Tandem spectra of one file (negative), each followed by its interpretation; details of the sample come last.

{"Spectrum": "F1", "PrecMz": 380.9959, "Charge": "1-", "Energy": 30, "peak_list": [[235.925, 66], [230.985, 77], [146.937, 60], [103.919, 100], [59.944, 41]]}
Likely inorganic or metal-containing ion. Retention time: 3197 s.

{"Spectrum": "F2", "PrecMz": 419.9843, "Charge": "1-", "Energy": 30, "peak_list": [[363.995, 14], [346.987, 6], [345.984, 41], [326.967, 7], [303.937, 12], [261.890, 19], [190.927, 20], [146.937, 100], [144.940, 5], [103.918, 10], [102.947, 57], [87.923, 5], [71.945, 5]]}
Likely inorganic or metal-containing ion. Retention time: 3196 s.

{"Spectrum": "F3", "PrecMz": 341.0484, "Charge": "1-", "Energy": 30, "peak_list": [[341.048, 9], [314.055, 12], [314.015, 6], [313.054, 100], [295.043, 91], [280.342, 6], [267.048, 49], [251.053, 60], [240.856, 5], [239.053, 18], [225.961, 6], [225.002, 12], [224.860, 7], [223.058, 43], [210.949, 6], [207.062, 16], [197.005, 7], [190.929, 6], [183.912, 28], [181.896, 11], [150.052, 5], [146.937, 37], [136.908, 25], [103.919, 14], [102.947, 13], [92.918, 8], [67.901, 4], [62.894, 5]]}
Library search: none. Tentative formulas, best first: C10H17N2O7S2- (score 0.76, explains 57%). Assuming C10H17N2O7S2-: assigned ions: 313.054 C9H17N2O6S2-, 295.043 C9H15N2O5S2-, 267.048 C8H15N2O4S2-, 251.053 C8H15N2O3S2-, 239.053 C7H15N2O3S2-, 225.002 C5H9N2O4S2-, 223.058 C6H11N2O7-, 210.949 C3H3N2O5S2-, 207.062 C6H11N2O6-. Neutral losses: CO to 313.054, CH2O2 to 295.043, C2H2O3 to 267.048. Retention time: 3194 s.

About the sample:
Study organism: Reticulitermes speratus
Acquired on: Q Exactive
Run details: tissue: Primary king midgut content; sex: male; organism: Reticulitermes speratus; isolate: PKMC_MT548
